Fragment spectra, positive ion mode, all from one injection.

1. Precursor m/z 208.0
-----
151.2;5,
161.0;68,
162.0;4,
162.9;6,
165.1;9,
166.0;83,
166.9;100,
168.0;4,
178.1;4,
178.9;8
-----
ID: Reads as inorganic or metal-containing ion. This scan alone may not settle the call. Confidence 0.78. Retention 864 s.

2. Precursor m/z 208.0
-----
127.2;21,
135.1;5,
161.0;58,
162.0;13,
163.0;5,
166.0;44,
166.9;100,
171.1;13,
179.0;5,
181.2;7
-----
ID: Reads as inorganic or metal-containing ion. This scan alone may not settle the call. Confidence 0.74. Retention 867 s.

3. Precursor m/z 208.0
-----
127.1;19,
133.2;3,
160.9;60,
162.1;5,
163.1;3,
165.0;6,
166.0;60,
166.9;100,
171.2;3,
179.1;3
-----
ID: Reads as inorganic or metal-containing ion. This scan alone may not settle the call. Confidence 0.78. Retention 884 s.

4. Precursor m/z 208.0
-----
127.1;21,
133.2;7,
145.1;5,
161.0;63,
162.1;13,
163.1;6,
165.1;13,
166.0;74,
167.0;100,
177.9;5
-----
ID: Reads as inorganic or metal-containing ion. Confidence 0.80. Retention 877 s.

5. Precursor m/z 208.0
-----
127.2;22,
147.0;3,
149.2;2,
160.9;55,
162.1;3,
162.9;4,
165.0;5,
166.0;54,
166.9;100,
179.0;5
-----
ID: Reads as inorganic or metal-containing ion. This scan alone may not settle the call. Confidence 0.78. Retention 897 s.

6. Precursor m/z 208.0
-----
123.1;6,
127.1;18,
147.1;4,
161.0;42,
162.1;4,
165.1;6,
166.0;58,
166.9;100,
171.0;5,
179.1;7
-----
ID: Reads as inorganic or metal-containing ion. This scan alone may not settle the call. Confidence 0.78. Retention 865 s.

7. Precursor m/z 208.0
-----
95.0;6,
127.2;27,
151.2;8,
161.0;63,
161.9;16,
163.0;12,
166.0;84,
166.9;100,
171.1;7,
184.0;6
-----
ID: Reads as inorganic or metal-containing ion. This scan alone may not settle the call. Confidence 0.78. Retention 871 s.

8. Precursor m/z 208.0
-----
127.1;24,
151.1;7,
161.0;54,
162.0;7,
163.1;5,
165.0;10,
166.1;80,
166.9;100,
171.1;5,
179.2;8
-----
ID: Reads as inorganic or metal-containing ion. This scan alone may not settle the call. Confidence 0.75. Retention 866 s.

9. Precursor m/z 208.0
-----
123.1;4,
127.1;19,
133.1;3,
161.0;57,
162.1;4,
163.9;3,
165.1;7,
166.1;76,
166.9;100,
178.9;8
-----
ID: Reads as inorganic or metal-containing ion. This scan alone may not settle the call. Confidence 0.78. Retention 879 s.

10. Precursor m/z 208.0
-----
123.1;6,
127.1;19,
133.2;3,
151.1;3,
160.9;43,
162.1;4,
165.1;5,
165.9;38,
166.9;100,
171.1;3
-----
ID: Reads as inorganic or metal-containing ion. This scan alone may not settle the call. Confidence 0.76. Retention 885 s.

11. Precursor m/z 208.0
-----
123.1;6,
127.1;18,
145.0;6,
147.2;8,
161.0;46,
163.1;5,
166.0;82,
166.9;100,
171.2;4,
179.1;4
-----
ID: Reads as inorganic or metal-containing ion. This scan alone may not settle the call. Confidence 0.78. Retention 876 s.

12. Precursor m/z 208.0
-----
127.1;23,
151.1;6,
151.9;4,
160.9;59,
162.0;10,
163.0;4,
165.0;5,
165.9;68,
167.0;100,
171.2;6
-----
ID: Reads as inorganic or metal-containing ion. This scan alone may not settle the call. Confidence 0.78. Retention 878 s.

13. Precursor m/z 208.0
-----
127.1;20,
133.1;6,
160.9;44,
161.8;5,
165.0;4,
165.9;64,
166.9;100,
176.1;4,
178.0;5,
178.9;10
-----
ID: Reads as inorganic or metal-containing ion. This scan alone may not settle the call. Confidence 0.74. Retention 880 s.

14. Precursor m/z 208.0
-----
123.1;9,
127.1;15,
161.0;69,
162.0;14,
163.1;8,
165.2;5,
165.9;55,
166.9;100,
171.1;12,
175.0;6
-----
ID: Reads as inorganic or metal-containing ion. This scan alone may not settle the call. Confidence 0.71. Retention 868 s.

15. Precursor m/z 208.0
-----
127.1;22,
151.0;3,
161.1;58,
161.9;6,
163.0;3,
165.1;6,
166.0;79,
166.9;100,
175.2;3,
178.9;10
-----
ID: Reads as inorganic or metal-containing ion. This scan alone may not settle the call. Confidence 0.78. Retention 898 s.

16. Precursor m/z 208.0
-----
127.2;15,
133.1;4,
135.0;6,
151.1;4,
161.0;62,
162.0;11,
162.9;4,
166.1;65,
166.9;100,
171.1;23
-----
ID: Reads as inorganic or metal-containing ion. This scan alone may not settle the call. Confidence 0.70. Retention 870 s.

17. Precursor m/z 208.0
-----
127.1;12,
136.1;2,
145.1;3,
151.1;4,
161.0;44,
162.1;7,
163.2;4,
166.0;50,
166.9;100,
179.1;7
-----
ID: Reads as inorganic or metal-containing ion. This scan alone may not settle the call. Confidence 0.78. Retention 886 s.

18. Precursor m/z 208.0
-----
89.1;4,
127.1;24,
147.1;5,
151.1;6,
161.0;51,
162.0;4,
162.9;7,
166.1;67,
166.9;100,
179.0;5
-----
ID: Reads as inorganic or metal-containing ion. This scan alone may not settle the call. Confidence 0.76. Retention 889 s.

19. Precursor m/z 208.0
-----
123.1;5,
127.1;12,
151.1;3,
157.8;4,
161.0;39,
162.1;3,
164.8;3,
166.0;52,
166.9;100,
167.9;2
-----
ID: Reads as inorganic or metal-containing ion. This scan alone may not settle the call. Confidence 0.78. Retention 882 s.

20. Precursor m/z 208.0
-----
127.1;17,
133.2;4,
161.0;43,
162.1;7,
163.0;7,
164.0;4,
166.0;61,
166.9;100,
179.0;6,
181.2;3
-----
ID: Reads as inorganic or metal-containing ion. This scan alone may not settle the call. Confidence 0.76. Retention 874 s.

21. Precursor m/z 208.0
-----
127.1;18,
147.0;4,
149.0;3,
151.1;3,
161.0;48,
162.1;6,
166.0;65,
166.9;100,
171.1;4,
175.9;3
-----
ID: Reads as inorganic or metal-containing ion. This scan alone may not settle the call. Confidence 0.77. Retention 892 s.

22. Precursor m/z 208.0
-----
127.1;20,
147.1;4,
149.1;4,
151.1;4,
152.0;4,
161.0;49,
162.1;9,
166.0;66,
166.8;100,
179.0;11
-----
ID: Reads as inorganic or metal-containing ion. This scan alone may not settle the call. Confidence 0.74. Retention 883 s.

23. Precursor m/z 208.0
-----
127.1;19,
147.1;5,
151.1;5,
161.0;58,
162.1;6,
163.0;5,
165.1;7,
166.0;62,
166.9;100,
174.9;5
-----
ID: Reads as inorganic or metal-containing ion. This scan alone may not settle the call. Confidence 0.76. Retention 890 s.

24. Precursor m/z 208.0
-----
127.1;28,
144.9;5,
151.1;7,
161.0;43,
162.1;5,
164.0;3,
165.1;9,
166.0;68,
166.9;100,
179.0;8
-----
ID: Reads as inorganic or metal-containing ion. This scan alone may not settle the call. Confidence 0.78. Retention 862 s.

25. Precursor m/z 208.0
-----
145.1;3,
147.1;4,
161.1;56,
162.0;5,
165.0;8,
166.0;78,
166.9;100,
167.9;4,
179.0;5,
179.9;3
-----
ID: Reads as inorganic or metal-containing ion. This scan alone may not settle the call. Confidence 0.70. Retention 896 s.

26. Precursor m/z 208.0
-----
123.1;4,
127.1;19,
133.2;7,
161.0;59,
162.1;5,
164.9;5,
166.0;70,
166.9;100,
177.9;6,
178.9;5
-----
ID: Reads as inorganic or metal-containing ion. This scan alone may not settle the call. Confidence 0.76. Retention 887 s.

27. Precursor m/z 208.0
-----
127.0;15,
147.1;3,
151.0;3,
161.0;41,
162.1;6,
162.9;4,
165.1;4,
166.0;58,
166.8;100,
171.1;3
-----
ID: Reads as inorganic or metal-containing ion. This scan alone may not settle the call. Confidence 0.78. Retention 893 s.

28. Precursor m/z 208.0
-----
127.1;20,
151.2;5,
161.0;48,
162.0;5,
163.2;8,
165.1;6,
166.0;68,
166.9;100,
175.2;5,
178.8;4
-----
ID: Reads as inorganic or metal-containing ion. This scan alone may not settle the call. Confidence 0.78. Retention 894 s.

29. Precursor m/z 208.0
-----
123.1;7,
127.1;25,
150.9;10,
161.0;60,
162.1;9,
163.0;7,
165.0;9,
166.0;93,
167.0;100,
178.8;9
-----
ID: Reads as inorganic or metal-containing ion. This scan alone may not settle the call. Confidence 0.76. Retention 863 s.

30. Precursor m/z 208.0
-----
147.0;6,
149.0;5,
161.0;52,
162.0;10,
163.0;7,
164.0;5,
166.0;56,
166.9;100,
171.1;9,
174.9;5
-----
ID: Reads as inorganic or metal-containing ion. This scan alone may not settle the call. Confidence 0.62. Retention 873 s.

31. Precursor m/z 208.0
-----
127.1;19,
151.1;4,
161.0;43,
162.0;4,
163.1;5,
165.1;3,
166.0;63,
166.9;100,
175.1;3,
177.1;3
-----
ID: Reads as inorganic or metal-containing ion. This scan alone may not settle the call. Confidence 0.78. Retention 899 s.

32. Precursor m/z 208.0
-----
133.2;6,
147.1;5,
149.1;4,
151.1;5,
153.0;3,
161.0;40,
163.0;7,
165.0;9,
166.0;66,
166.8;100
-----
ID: Reads as inorganic or metal-containing ion. This scan alone may not settle the call. Confidence 0.77. Retention 888 s.

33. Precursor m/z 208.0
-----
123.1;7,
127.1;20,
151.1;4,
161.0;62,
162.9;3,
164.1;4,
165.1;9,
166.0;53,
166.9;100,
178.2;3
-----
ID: Reads as inorganic or metal-containing ion. This scan alone may not settle the call. Confidence 0.76. Retention 875 s.

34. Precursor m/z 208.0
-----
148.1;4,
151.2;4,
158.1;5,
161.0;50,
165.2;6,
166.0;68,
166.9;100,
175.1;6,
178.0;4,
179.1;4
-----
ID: Reads as inorganic or metal-containing ion. This scan alone may not settle the call. Confidence 0.78. Retention 900 s.

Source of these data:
Source: Thalassiosira pseudonana
Acquired on: Thermo Scientific LTQ FT Ultra
Method: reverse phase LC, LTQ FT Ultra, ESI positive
Extract: 90:10 water:acetonitrile
Title: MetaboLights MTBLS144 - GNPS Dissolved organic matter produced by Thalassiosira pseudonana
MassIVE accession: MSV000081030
